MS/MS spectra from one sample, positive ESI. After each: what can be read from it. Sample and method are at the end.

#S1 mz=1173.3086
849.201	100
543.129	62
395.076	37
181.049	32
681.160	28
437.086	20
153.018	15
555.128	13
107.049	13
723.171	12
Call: Tentative composition C57H57O27+. Estimated probability 0.79. Observed at 5.4 min.
Assigned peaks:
107.049 C7H7O+
153.018 C7H5O4+
181.049 C9H9O4+
395.076 C21H15O8+
437.086 C23H17O9+
849.201 C45H37O17+

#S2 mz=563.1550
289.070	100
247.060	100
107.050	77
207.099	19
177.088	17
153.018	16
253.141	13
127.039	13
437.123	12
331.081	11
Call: C30H27O11+; most likely C30H26O11 as [M+H]+. No structure assigned. Estimated probability 0.88. Observed at 5.4 min.
Assigned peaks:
107.050 C7H7O+
127.039 C6H7O3+
153.018 C7H5O4+
247.060 C13H11O5+
289.070 C15H13O6+
331.081 C17H15O7+
437.123 C24H21O8+

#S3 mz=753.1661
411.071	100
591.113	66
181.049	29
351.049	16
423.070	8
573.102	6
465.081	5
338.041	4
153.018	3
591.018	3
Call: Tentative composition C36H33O18+. Estimated probability 0.68. Observed at 5.4 min.
Assigned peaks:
181.049 C9H9O4+
351.049 C19H11O7+
411.071 C21H15O9+
423.070 C22H15O9+
465.081 C24H17O10+
573.102 C30H21O12+
591.113 C30H23O13+

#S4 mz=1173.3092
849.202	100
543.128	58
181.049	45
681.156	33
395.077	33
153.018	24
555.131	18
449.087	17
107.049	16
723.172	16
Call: Tentative composition C57H57O27+. Estimated probability 0.79. Observed at 5.4 min.
Assigned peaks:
107.049 C7H7O+
153.018 C7H5O4+
181.049 C9H9O4+
395.077 C21H15O8+
449.087 C24H17O9+
681.156 C19H37O26+
849.202 C45H37O17+

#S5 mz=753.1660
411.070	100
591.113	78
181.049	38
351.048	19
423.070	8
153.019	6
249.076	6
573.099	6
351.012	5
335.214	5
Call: Tentative composition C36H33O18+. Estimated probability 0.68. Observed at 5.4 min.
Assigned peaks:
153.019 C7H5O4+
181.049 C9H9O4+
249.076 C13H13O5+
411.070 C21H15O9+
423.070 C22H15O9+
591.113 C30H23O13+

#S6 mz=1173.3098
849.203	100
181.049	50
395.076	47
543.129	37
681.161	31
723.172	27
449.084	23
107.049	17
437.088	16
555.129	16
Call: Tentative composition C57H57O27+. Estimated probability 0.79. Observed at 5.4 min.
Assigned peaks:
107.049 C7H7O+
181.049 C9H9O4+
395.076 C21H15O8+
437.088 C23H17O9+
849.203 C45H37O17+

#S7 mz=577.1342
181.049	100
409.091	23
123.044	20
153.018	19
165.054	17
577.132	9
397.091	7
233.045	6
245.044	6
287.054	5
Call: C30H25O12+; most likely C30H24O12 as [M+H]+. No structure assigned. Estimated probability 0.85. Observed at 5.4 min.
Assigned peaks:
123.044 C7H7O2+
153.018 C7H5O4+
165.054 C9H9O3+
181.049 C9H9O4+
233.045 C12H9O5+
245.044 C13H9O5+
287.054 C15H11O6+
397.091 C21H17O8+
409.091 C22H17O8+
577.132 C30H25O12+ (precursor)

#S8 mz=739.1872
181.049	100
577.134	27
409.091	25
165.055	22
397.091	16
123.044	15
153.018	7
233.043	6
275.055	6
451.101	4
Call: Neutral losses: C6H10O5 to 577.134. Formula candidates: C36H35O17+ 0.85. If right, neutral C36H34O17, [M+H]+. If C36H35O17+: peaks explained: 577.134 C30H25O12+, 409.091 C22H17O8+, 397.091 C21H17O8+, 275.055 C14H11O6+, 181.049 C9H9O4+, 165.055 C9H9O3+, 153.018 C7H5O4+, 123.044 C7H7O2+. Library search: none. Observed at 5.4 min.

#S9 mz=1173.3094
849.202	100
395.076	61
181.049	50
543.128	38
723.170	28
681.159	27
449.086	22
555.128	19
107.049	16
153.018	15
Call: Tentative composition C57H57O27+. Estimated probability 0.79. Observed at 5.4 min.
Assigned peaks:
107.049 C7H7O+
153.018 C7H5O4+
181.049 C9H9O4+
395.076 C21H15O8+
449.086 C24H17O9+
849.202 C45H37O17+

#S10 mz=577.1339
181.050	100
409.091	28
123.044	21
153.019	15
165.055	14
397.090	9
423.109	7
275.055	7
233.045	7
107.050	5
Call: C30H25O12+; most likely C30H24O12 as [M+H]+. No structure assigned. Estimated probability 0.85. Observed at 5.4 min.
Assigned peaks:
107.050 C7H7O+
123.044 C7H7O2+
153.019 C7H5O4+
165.055 C9H9O3+
181.050 C9H9O4+
233.045 C12H9O5+
275.055 C14H11O6+
397.090 C21H17O8+
409.091 C22H17O8+
423.109 C23H19O8+

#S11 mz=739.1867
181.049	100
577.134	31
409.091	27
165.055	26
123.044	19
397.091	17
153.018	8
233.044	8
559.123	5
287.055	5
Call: Neutral losses: C6H10O5 to 577.134. Formula candidates: C36H35O17+ 0.82. If right, neutral C36H34O17, [M+H]+. If C36H35O17+: assigned ions: 577.134 C30H25O12+, 559.123 C30H23O11+, 409.091 C22H17O8+, 397.091 C21H17O8+, 287.055 C15H11O6+, 233.044 C12H9O5+, 181.049 C9H9O4+, 165.055 C9H9O3+, 153.018 C7H5O4+, 123.044 C7H7O2+. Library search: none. Observed at 5.4 min.

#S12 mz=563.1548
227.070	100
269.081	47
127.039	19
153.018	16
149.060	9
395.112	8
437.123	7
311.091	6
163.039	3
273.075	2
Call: C30H27O11+; most likely C30H26O11 as [M+H]+. No structure assigned. Estimated probability 0.87. Observed at 5.5 min.
Assigned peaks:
127.039 C6H7O3+
149.060 C9H9O2+
153.018 C7H5O4+
227.070 C14H11O3+
269.081 C16H13O4+
311.091 C18H15O5+
395.112 C22H19O7+
437.123 C24H21O8+

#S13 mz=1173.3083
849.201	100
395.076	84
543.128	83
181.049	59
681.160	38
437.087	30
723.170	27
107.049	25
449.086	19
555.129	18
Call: Tentative composition C57H57O27+. Estimated probability 0.79. Observed at 5.5 min.
Assigned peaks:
107.049 C7H7O+
181.049 C9H9O4+
395.076 C21H15O8+
437.087 C23H17O9+
449.086 C24H17O9+
849.201 C45H37O17+

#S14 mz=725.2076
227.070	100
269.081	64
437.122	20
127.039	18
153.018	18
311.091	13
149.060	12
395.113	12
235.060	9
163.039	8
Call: Tentative composition C36H37O16+. Estimated probability 0.65. Observed at 5.5 min.
Assigned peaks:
127.039 C6H7O3+
149.060 C9H9O2+
153.018 C7H5O4+
163.039 C9H7O3+
227.070 C14H11O3+
235.060 C12H11O5+
269.081 C16H13O4+
311.091 C18H15O5+
395.113 C22H19O7+
437.122 C24H21O8+

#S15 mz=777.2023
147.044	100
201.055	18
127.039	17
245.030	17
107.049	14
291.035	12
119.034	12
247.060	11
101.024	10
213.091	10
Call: Low-mass fragments fit 107.049 C7H7O+, 101.024 C4H5O3+. No confident formula. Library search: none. Observed at 5.5 min.

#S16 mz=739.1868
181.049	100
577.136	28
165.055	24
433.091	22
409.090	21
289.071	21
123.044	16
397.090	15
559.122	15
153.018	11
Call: Neutral losses: C6H10O5 to 577.136, C6H12O6 to 559.122. No confident formula. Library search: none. Observed at 5.5 min.

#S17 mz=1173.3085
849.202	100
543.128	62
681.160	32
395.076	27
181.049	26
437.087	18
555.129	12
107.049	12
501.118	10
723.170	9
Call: Tentative composition C57H57O27+. Estimated probability 0.79. Observed at 5.5 min.
Assigned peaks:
107.049 C7H7O+
181.049 C9H9O4+
395.076 C21H15O8+
437.087 C23H17O9+
501.118 C28H21O9+
849.202 C45H37O17+

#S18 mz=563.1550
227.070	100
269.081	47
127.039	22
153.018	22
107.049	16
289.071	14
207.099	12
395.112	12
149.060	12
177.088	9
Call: C30H27O11+; most likely C30H26O11 as [M+H]+. No structure assigned. Estimated probability 0.85. Observed at 5.5 min.
Assigned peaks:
107.049 C7H7O+
127.039 C6H7O3+
149.060 C9H9O2+
153.018 C7H5O4+
227.070 C14H11O3+
269.081 C16H13O4+
289.071 C15H13O6+
395.112 C22H19O7+

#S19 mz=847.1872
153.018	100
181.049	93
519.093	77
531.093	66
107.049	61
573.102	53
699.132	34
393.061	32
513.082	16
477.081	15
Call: Low-mass fragments fit 107.049 C7H7O+. No confident formula. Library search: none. Observed at 5.5 min.

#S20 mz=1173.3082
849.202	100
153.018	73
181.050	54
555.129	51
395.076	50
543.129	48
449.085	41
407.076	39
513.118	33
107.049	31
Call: Tentative composition C57H57O27+. Estimated probability 0.79. Observed at 5.5 min.
Assigned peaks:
107.049 C7H7O+
153.018 C7H5O4+
181.050 C9H9O4+
395.076 C21H15O8+
407.076 C22H15O8+
449.085 C24H17O9+
513.118 C29H21O9+
849.202 C45H37O17+

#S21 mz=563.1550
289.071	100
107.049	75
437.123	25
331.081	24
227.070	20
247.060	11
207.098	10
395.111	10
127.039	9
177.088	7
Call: C30H27O11+; most likely C30H26O11 as [M+H]+. No structure assigned. Estimated probability 0.90. Observed at 5.5 min.
Assigned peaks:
107.049 C7H7O+
127.039 C6H7O3+
227.070 C14H11O3+
247.060 C13H11O5+
289.071 C15H13O6+
331.081 C17H15O7+
395.111 C22H19O7+
437.123 C24H21O8+

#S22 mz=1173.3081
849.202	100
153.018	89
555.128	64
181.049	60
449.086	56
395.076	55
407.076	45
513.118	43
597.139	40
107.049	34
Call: Tentative composition C57H57O27+. Estimated probability 0.79. Observed at 5.5 min.
Assigned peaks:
107.049 C7H7O+
153.018 C7H5O4+
181.049 C9H9O4+
395.076 C21H15O8+
407.076 C22H15O8+
449.086 C24H17O9+
513.118 C29H21O9+
849.202 C45H37O17+

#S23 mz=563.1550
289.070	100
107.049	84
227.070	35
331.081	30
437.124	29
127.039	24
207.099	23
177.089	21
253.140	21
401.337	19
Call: Low-mass fragments fit 127.039 C6H7O3+, 107.049 C7H7O+. No confident formula. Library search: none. Observed at 5.5 min.

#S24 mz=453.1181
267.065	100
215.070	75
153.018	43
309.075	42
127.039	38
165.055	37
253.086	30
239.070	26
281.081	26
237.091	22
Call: C24H21O9+; most likely C24H20O9 as [M+H]+. No structure assigned. Estimated probability 0.88. Observed at 5.5 min.
Assigned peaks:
127.039 C6H7O3+
153.018 C7H5O4+
165.055 C9H9O3+
215.070 C13H11O3+
237.091 C16H13O2+
239.070 C15H11O3+
253.086 C16H13O3+
267.065 C16H11O4+
281.081 C17H13O4+
309.075 C18H13O5+

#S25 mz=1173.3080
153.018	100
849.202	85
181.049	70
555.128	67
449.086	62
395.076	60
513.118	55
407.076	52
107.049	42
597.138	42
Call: Tentative composition C57H57O27+. Estimated probability 0.79. Observed at 5.5 min.
Assigned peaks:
107.049 C7H7O+
153.018 C7H5O4+
181.049 C9H9O4+
395.076 C21H15O8+
407.076 C22H15O8+
449.086 C24H17O9+
513.118 C29H21O9+
849.202 C45H37O17+

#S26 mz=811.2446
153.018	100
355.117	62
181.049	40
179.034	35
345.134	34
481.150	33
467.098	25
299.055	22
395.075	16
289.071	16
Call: No confident formula. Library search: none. Observed at 5.5 min.

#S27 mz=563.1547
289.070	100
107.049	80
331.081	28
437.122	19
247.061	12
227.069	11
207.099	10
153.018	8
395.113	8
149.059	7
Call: C30H27O11+; most likely C30H26O11 as [M+H]+. No structure assigned. Estimated probability 0.90. Observed at 5.6 min.
Assigned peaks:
107.049 C7H7O+
149.059 C9H9O2+
153.018 C7H5O4+
247.061 C13H11O5+
289.070 C15H13O6+
331.081 C17H15O7+
395.113 C22H19O7+
437.122 C24H21O8+

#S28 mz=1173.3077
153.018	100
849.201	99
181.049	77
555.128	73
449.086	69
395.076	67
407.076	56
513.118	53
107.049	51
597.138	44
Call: Tentative composition C57H57O27+. Estimated probability 0.79. Observed at 5.6 min.
Assigned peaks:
107.049 C7H7O+
153.018 C7H5O4+
181.049 C9H9O4+
395.076 C21H15O8+
407.076 C22H15O8+
449.086 C24H17O9+
513.118 C29H21O9+
849.201 C45H37O17+

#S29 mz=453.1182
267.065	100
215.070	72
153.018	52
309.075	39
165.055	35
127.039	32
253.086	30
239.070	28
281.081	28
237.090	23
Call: C24H21O9+; most likely C24H20O9 as [M+H]+. No structure assigned. Estimated probability 0.88. Observed at 5.6 min.
Assigned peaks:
127.039 C6H7O3+
153.018 C7H5O4+
165.055 C9H9O3+
215.070 C13H11O3+
237.090 C16H13O2+
239.070 C15H11O3+
253.086 C16H13O3+
267.065 C16H11O4+
281.081 C17H13O4+
309.075 C18H13O5+

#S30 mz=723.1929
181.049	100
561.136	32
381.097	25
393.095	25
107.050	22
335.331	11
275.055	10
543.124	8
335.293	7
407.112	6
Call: Tentative composition C36H35O16+. Estimated probability 0.53. Observed at 5.6 min.
Assigned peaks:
107.050 C7H7O+
181.049 C9H9O4+
275.055 C14H11O6+
381.097 C21H17O7+
393.095 C22H17O7+
407.112 C23H19O7+

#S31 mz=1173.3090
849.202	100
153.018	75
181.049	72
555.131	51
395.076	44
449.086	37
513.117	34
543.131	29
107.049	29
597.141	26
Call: Tentative composition C57H57O27+. Estimated probability 0.79. Observed at 5.6 min.
Assigned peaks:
107.049 C7H7O+
153.018 C7H5O4+
181.049 C9H9O4+
395.076 C21H15O8+
449.086 C24H17O9+
513.117 C29H21O9+
849.202 C45H37O17+

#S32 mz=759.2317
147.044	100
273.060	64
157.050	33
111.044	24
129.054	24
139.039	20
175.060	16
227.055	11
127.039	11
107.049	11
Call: Low-mass fragments fit 111.044 C6H7O2+, 107.049 C7H7O+. Formula candidates: C33H43O20+ 0.38; C31H44NaO20+ 0.15; C28H43N2O22+ 0.11. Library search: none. Observed at 5.6 min.

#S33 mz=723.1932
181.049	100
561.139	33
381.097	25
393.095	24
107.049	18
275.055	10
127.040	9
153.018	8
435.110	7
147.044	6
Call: Tentative composition C36H35O16+. Estimated probability 0.53. Observed at 5.6 min.
Assigned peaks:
107.049 C7H7O+
127.040 C6H7O3+
147.044 C9H7O2+
153.018 C7H5O4+
181.049 C9H9O4+
275.055 C14H11O6+
381.097 C21H17O7+
393.095 C22H17O7+
435.110 C24H19O8+
561.139 C30H25O11+

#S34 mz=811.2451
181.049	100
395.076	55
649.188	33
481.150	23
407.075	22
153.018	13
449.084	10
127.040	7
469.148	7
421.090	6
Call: Tentative composition C40H43O18+. Estimated probability 0.69. Observed at 5.6 min.
Assigned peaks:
127.040 C6H7O3+
153.018 C7H5O4+
181.049 C9H9O4+
395.076 C21H15O8+
407.075 C22H15O8+
469.148 C25H25O9+
481.150 C26H25O9+

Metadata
Organism or sample type: Malus domestica
Mass spectrometer: Orbitrap Fusion
This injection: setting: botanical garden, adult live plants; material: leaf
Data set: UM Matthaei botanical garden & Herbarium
Tags: Plant peptides
